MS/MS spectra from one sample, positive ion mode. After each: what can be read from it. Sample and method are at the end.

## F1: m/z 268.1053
strong (>30%): 152.057 [C5H6N5O+ (C5H8O3 lost)]
medium (5-30%): 86.096 117.055 [C5H9O3+ (C5H5N5O lost)] 120.042 120.081 [C8H10N+ (C2H4N4O4 lost)] 139.050 [C6H7N2O2+ (C4H7N3O2 lost)] 153.047 221.130 241.139 249.119
Result: Likely formula C10H13N5O4 ([M+H]+, ion C10H14N5O4+). Class: Purine nucleosides. (p = 0.89). Retention time: 1.4 min.
Chance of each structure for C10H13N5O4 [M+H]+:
- 0.18 2'-Deoxyguanosine, N=c1nc(O)c2ncn(C3CC(O)C(CO)O3)c2[nH]1
- 0.07 Oxetanocin G, N=c1nc(O)c2ncn(C3OC(CO)C3CO)c2[nH]1
- 0.04 Nc1nc(=O)c2ncn(C3OC(CO)CC3O)c2[nH]1
- 0.71 none of these

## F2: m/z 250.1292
strong (>30%): 137.047 [C7H7NO2+•] 186.075 [C8H12NO4+ (C2H8O2 lost)] 204.088 [C8H14NO5+ (C2H6O lost)] 232.157
medium (5-30%): 120.080 [C8H10N+ (C2H10O6 lost)] 126.054 [C6H8NO2+ (C4H12O4 lost)] 138.041 144.065 [C6H10NO3+ (C4H10O3 lost)] 207.133 217.145
Result: Tentatively CCOC1OC(CO)C(O)C(O)C1NC(C)=O (C10H19NO6, [M+H]+). Class: Organooxygen compounds. A better scan would help confirm this. (p = 0.61). Retention time: 1.4 min.
Chance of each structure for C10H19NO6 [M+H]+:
- 0.61 CCOC1OC(CO)C(O)C(O)C1NC(C)=O
- 0.03 COC1OC(CO)C(O)C(OC)C1NC(C)=O
- 0.36 none of these

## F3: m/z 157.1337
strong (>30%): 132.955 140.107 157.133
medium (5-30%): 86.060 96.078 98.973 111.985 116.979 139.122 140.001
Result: Tentative composition C8H17N2O+. Retention time: 1.4 min.

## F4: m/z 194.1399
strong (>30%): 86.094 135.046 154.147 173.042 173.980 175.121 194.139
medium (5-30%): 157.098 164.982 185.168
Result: No confident match or formula. Retention time: 1.4 min.

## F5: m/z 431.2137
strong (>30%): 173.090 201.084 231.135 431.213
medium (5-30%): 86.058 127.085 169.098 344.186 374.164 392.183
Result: Tentative composition C18H31N4O8+. A better scan would help confirm this. Retention time: 1.5 min.

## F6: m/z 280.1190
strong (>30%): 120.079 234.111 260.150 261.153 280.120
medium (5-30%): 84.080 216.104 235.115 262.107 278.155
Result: Neutral losses: H2O to 262.107. Small ions: 84.080 C5H10N+. Often a marker: 84.080 (lysine or pipecolate immonium); isomers are possible. Retention time: 1.6 min.

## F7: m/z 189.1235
strong (>30%): 86.094 132.101 [C6H14NO2+ (C2H3NO lost)] 143.117 [C7H15N2O+ (CH2O2 lost)] 189.124 [C8H17N2O3+ (precursor)]
medium (5-30%): 81.024 133.111 135.088 170.031 171.113 [C8H15N2O2+ (H2O lost)] 181.093
Result: Tentatively Gly-Leu, CC(C)CC(NC(=O)CN)C(=O)O or a related isomer (C8H16N2O3, [M+H]+). Class: Carboxylic acids and derivatives. (p = 0.58). Retention time: 1.6 min.
Chance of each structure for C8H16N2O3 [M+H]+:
- 0.58 Gly-Leu, CC(C)CC(NC(=O)CN)C(=O)O
- 0.12 Gly-Ile, CCC(C)C(NC(=O)CN)C(=O)O
- 0.04 3-methyl-2-(methylcarbamoylamino)pentanoic acid, CCC(C)C(NC(=O)NC)C(=O)O
- 0.26 none of these

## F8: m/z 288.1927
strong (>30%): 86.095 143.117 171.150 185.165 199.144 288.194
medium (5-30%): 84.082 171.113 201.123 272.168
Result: Small ions: 171.150 C9H19N2O+. Retention time: 1.6 min.

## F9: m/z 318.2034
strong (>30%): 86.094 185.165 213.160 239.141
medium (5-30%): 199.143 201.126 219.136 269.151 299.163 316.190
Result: Tentative composition C14H28N3O5+. Retention time: 1.6 min.

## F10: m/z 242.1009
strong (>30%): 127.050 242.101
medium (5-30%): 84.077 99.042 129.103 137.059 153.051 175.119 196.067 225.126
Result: The ion is C9H17NNaO5+. This ion alone may not settle the call. Retention time: 1.6 min.

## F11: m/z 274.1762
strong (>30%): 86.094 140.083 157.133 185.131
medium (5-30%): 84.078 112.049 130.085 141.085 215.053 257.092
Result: Tentative composition C12H24N3O4+. A better scan would help confirm this. Retention time: 1.7 min.

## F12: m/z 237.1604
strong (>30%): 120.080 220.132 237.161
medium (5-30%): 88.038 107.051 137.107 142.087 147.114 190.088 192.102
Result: Neutral losses: NH3 to 220.132, C2H7N to 192.102. Small ions: 137.107 C8H13N2+. Retention time: 1.7 min.

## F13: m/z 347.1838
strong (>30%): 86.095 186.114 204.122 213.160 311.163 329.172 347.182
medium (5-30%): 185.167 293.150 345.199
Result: Tentative composition C15H27N2O7+. The call may need more than this one scan. Retention time: 1.7 min.

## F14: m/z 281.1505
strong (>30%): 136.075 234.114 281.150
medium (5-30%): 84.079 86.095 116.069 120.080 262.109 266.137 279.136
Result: Likely formula C14H20N2O4 ([M+H]+, ion C14H21N2O4+). Retention time: 1.7 min.

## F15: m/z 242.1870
strong (>30%): 225.160 [C12H21N2O2+ (NH3 lost)] 242.187 [C12H24N3O2+ (precursor)]
medium (5-30%): 84.078 86.095 141.102 [C7H13N2O+ (C5H11NO lost)] 197.165 [C11H21N2O+ (CH3NO lost)]
weak (<5%): 116.068 206.048 207.119 224.091
Result: Tentative composition C12H24N3O2+. (p = 0.83). Retention time: 1.7 min.
Chance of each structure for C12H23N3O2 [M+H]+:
- 0.10 3-(4-aminobutyl)-6-(2-methylpropyl)piperazine-2,5-dione, CC(C)CC1NC(=O)C(CCCCN)NC1=O
- 0.05 CC(C)CNC(=O)CN1CCC(C(N)=O)CC1
- 0.04 3-(4-aminobutyl)-6-[(2S)-butan-2-yl]piperazine-2,5-dione, CCC(C)C1NC(=O)C(CCCCN)NC1=O (in silico)
- 0.81 none of these

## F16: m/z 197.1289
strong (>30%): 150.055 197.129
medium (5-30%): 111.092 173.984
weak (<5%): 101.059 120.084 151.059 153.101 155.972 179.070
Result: Likely formula C10H16N2O2 ([M+H]+, ion C10H17N2O2+). Retention time: 1.7 min.

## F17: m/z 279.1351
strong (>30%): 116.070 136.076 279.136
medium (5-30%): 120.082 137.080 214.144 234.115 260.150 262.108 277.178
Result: Small ions: 136.076 C8H10NO+, 120.082 C8H10N+, 116.070 C5H10NO2+. Often a marker: 136.076 (tyrosine immonium), 120.082 (phenylalanine immonium); isomers are possible. Retention time: 1.7 min.

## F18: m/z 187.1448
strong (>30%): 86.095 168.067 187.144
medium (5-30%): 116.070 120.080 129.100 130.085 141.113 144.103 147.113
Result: Tentative composition C9H19N2O2+. Retention time: 1.7 min.

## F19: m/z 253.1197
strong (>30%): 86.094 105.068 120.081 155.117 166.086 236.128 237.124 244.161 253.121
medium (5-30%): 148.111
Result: Small ions: 120.081 C8H10N+. Often a marker: 120.081 (phenylalanine immonium); isomers are possible. Retention time: 1.8 min.

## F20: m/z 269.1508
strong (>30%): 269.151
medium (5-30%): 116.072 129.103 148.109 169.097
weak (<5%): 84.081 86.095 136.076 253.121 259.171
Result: Tentative composition C13H21N2O4+. Retention time: 1.8 min.

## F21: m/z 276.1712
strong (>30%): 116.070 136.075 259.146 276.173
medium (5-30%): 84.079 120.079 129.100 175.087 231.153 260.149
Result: Small ions: 116.070 C5H10NO2+. Retention time: 1.8 min.

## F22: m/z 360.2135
strong (>30%): 86.096 [C5H12N+] 185.165 [C10H21N2O+ (C6H9NO5 lost)] 213.159 [C11H21N2O2+ (C5H9NO4 lost)] 358.174 358.207 360.214 [C16H30N3O6+ (precursor)]
medium (5-30%): 114.064 129.101 247.131 [C13H17N3O2+•] 344.178
Result: Tentative composition C16H30N3O6+. (p = 0.67). Retention time: 1.8 min.
Chance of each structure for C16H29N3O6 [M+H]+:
- 0.15 Leu-Val-Glu, CC(C)CC(N)C(=O)NC(C(=O)NC(CCC(=O)O)C(=O)O)C(C)C
- 0.05 Ile-Val-Glu, CCC(C)C(N)C(=O)NC(C(=O)NC(CCC(=O)O)C(=O)O)C(C)C
- 0.05 Val-Leu-Glu, CC(C)CC(NC(=O)C(N)C(C)C)C(=O)NC(CCC(=O)O)C(=O)O
- 0.75 none of these

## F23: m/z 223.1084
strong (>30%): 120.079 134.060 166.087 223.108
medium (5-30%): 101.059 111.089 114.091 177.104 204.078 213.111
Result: Tentatively Glycyl-phenylalanine, NCC(=O)NC(Cc1ccccc1)C(=O)O or a related isomer (C11H14N2O3, [M+H]+). Retention time: 1.8 min.

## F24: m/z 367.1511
strong (>30%): 146.060 [C9H8NO+] 188.072 [C11H10NO2+ (C6H13NO5 lost)] 229.098 [C13H13N2O2+ (C4H10O5 lost)] 349.141 [C17H21N2O6+ (H2O lost)] 367.150 [C17H23N2O7+ (precursor)]
medium (5-30%): 144.082 156.078 315.173 332.116 350.146
Result: [M+H]+ of C17H22N2O7; probably 1-beta-D-Glucopyranosyl-L-tryptophan, NC(Cc1cn(C2OC(CO)C(O)C(O)C2O)c2ccccc12)C(=O)O or a near isomer. (p = 0.72). Retention time: 1.8 min.
Chance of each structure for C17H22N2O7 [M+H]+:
- 0.18 1-beta-D-Glucopyranosyl-L-tryptophan, NC(Cc1cn(C2OC(CO)C(O)C(O)C2O)c2ccccc12)C(=O)O
- 0.11 Tryptophan 2-C-mannoside, NC(Cc1c(C2OC(CO)C(O)C(O)C2O)[nH]c2ccccc12)C(=O)O
- 0.71 none of these

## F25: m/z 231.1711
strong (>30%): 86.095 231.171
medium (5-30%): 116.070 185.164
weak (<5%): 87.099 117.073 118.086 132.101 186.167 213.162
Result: The ion is C11H23N2O3+. A better scan would help confirm this. Retention time: 1.8 min.

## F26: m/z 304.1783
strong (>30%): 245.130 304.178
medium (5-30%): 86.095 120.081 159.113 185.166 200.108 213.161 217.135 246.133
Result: Likely formula C15H21N5O2 ([M+H]+, ion C15H22N5O2+). Retention time: 1.9 min.

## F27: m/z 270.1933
strong (>30%): 211.145 [C11H19N2O2+ (CH5N3 lost)] 270.193 [C12H24N5O2+ (precursor)]
medium (5-30%): 183.149 [C10H19N2O+ (C2H5N3O lost)] 212.148 225.068 253.164
weak (<5%): 86.095 148.039 [C8H6NO2+ (C4H18N4 lost)] 169.097 [C8H13N2O2+ (C4H11N3 lost)] 261.162
Result: Likely formula C12H23N5O2 ([M+H]+, ion C12H24N5O2+). Class: Carboxylic acids and derivatives. (p = 0.75). Retention time: 1.9 min.
Chance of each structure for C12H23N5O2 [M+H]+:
- 0.38 cyclo(L-Leu-Arg), CC(C)CC1NC(=O)C(CCCNC(=N)N)NC1=O
- 0.06 CCC(C)C1NC(=O)C(CCCNC(=N)N)NC1=O (in silico)
- 0.56 none of these

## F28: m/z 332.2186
strong (>30%): 86.095 185.164 [C10H21N2O+ (C5H9NO4 lost)] 199.181 [C11H23N2O+ (C4H7NO4 lost)] 213.161 [C11H21N2O2+ (C4H9NO3 lost)] 227.176 [C12H23N2O2+ (C3H7NO3 lost)] 332.220 [C15H30N3O5+ (precursor)]
medium (5-30%): 116.070 [C5H10NO2+] 215.138 [C10H19N2O3+ (C5H11NO2 lost)] 330.164 330.200
Result: Likely formula C15H29N3O5 ([M+H]+, ion C15H30N3O5+). (p = 0.91). Retention time: 1.9 min.
Chance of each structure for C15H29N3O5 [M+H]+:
- 0.06 Ile-Val-Thr, CCC(C)C(N)C(=O)NC(C(=O)NC(C(=O)O)C(C)O)C(C)C
- 0.06 Leu-Val-Thr, CC(C)CC(N)C(=O)NC(C(=O)NC(C(=O)O)C(C)O)C(C)C
- 0.88 none of these

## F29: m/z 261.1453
strong (>30%): 86.095 132.102 [C6H14NO2+ (C5H7NO3 lost)] 198.113 [C10H16NO3+ (CH5NO2 lost)] 261.144 [C11H21N2O5+ (precursor)]
medium (5-30%): 84.042 84.080 [C5H10N+ (C6H11NO5 lost)] 120.081 [C8H10N+ (C3H11NO5 lost)] 130.051 188.070 244.119 [C11H18NO5+ (NH3 lost)]
Result: Tentatively gamma-Glutamylleucine, CC(C)CC(NC(=O)CCC(N)C(=O)O)C(=O)O or a related isomer (C11H20N2O5, [M+H]+). Class: Carboxylic acids and derivatives. A better scan would help confirm this. (p = 0.69). Retention time: 1.9 min.
Chance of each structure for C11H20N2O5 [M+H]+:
- 0.32 gamma-Glutamylleucine, CC(C)CC(NC(=O)CCC(N)C(=O)O)C(=O)O
- 0.15 gamma-Glu-Ile, CCC(C)C(NC(=O)CCC(N)C(=O)O)C(=O)O
- 0.07 2-[[(4S)-4-amino-4-carboxybutanoyl]amino]hexanoic acid, CCCCC(NC(=O)CCC(N)C(=O)O)C(=O)O
- 0.46 none of these

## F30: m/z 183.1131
strong (>30%): 122.096 [C8H12N+ (CH3NO2 lost)] 139.123 [C8H15N2+ (CO2 lost)] 183.113 [C9H15N2O2+ (precursor)]
medium (5-30%): 123.096 135.093 140.126 141.958 159.969 165.104
weak (<5%): 120.081 [C8H10N+ (CH5NO2 lost)]
Result: Likely formula C9H14N2O2 ([M+H]+, ion C9H15N2O2+). (p = 0.87). Retention time: 1.9 min.
Chance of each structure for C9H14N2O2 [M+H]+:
- 0.41 AR-R17779, O=C1NCC2(CN3CCC2CC3)O1
- 0.59 none of these

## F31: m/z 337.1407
strong (>30%): 146.059 [C9H8NO+ (C7H13NO5 lost)] 188.070 [C11H10NO2+ (C5H11NO4 lost)] 229.097 [C13H13N2O2+ (C3H8O4 lost)] 302.102 [C16H16NO5+ (H2O + NH3 lost)] 319.131 337.141 [C16H21N2O6+ (precursor)]
medium (5-30%): 116.072 144.081 [C10H10N+ (C6H11NO6 lost)] 156.081 [C11H10N+ (C5H11NO6 lost)] 320.136
Result: Likely formula C16H20N2O6 ([M+H]+, ion C16H21N2O6+). A better scan would help confirm this. (p = 0.75). Retention time: 1.9 min.

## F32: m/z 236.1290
strong (>30%): 190.123 [C12H16NO+ (CH2O2 lost)] 236.129 [C13H18NO3+ (precursor)]
medium (5-30%): 119.072 172.114 191.127
weak (<5%): 86.095 118.066 120.075 147.045 218.119
Result: Likely formula C13H17NO3 ([M+H]+, ion C13H18NO3+). Class: Carboxylic acids and derivatives. A better scan would help confirm this. (p = 0.92). Retention time: 1.9 min.
Chance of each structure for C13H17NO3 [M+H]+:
- 0.15 CC(=O)C(C)NC(Cc1ccccc1)C(=O)O (in silico)
- 0.85 none of these

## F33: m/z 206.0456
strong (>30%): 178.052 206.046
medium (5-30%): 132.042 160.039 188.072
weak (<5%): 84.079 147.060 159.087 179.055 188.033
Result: Likely formula C10H7NO4 ([M+H]+, ion C10H8NO4+). Retention time: 1.9 min.

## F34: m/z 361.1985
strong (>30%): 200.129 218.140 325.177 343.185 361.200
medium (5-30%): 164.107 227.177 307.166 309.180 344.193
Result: Neutral losses: 2 H2O to 325.177, 3 H2O to 307.166. Tentative formulas, best first: C16H29N2O7+ 0.91. Top candidate: [M+H]+ of C16H28N2O7. If C16H29N2O7+: fragment formulas: 343.185 C16H27N2O6+, 325.177 C16H25N2O5+, 307.166 C16H23N2O4+, 218.140 C10H20NO4+, 200.129 C10H18NO3+, 164.107 C10H14NO+. Retention time: 2.0 min.

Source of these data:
Source: Mus musculus
Acquired on: maXis
Preparation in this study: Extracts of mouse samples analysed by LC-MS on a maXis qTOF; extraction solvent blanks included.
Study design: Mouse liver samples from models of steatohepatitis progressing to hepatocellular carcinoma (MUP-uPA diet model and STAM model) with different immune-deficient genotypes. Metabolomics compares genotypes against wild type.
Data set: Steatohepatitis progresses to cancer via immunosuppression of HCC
